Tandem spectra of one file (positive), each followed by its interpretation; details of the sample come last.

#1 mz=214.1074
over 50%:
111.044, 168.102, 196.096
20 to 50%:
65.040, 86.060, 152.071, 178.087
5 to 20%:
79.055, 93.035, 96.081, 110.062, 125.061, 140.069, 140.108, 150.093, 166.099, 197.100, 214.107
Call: Likely formula C10H15NO4 ([M+H]+, ion C10H16NO4+). Confidence 0.95. RT 0.7 min.
Peaks: 214.107 precursor; 178.087 C10H12NO2+ loss of 2 H2O; 168.102 C9H14NO2+ loss of CH2O2; 152.071 C8H10NO2+ loss of C2H6O2; 150.093 C9H12NO+ loss of CH2O2 + H2O; 140.108 C8H14NO+ loss of C2H2O3; 111.044 C6H7O2+ loss of C4H9NO2; 96.081 C6H10N+ loss of C4H6O4; 93.035 C6H5O+ loss of C4H11NO3; 86.060 C4H8NO+ loss of C6H8O3; 79.055 C6H7+ loss of C4H9NO4
Chance of each structure for C10H15NO4 [M+H]+: 2,5-dihydroxy-5-methyl-3-morpholin-4-ylcyclopent-2-en-1-one, CC1(O)CC(N2CCOCC2)=C(O)C1=O: 0.43; not listed: 0.57

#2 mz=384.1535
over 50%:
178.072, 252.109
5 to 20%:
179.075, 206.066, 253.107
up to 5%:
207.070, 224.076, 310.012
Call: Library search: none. Candidate ion formulas, none certain: C18H21F3N3O3+ 0.73. Top candidate: [M+H]+ of C18H20F3N3O3. RT 2.9 min.

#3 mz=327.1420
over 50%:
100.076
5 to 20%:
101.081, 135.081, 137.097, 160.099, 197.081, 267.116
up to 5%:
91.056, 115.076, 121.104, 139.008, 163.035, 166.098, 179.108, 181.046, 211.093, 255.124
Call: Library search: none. Formula: undetermined. Low-mass fragments fit 137.097 C9H13O+, 135.081 C9H11O+, 100.076 C5H10NO+. RT 6.7 min.

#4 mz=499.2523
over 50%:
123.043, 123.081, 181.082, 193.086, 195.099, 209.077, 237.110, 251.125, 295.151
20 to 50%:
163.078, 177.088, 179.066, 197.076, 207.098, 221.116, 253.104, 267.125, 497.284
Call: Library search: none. Formula: undetermined. RT 8.0 min.

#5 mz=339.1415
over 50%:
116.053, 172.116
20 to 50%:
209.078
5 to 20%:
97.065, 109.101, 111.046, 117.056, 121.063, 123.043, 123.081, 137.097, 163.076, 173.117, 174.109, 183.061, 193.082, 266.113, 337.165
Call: Best ion formula, uncertain: C15H24NaO7+. This spectrum alone may not be enough to confirm it. Some main peaks are unassigned, so the spectrum may be mixed. RT 8.3 min.

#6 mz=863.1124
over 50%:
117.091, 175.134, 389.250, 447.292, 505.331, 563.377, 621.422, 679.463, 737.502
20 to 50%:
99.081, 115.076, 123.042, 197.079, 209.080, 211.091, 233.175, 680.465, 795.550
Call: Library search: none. Formula: undetermined. Low-mass fragments fit 115.076 C6H11O2+, 99.081 C6H11O+. RT 10.5 min.

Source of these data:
Source given for the study: food metagenome
Acquired on: maXis
Study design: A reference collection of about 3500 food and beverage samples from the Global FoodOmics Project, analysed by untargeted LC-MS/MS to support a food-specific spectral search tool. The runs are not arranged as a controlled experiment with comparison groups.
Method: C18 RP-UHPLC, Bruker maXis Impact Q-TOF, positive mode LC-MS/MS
Material: food and beverage
Extract: ethanol
Data set: Global Foodomics dataset 3500
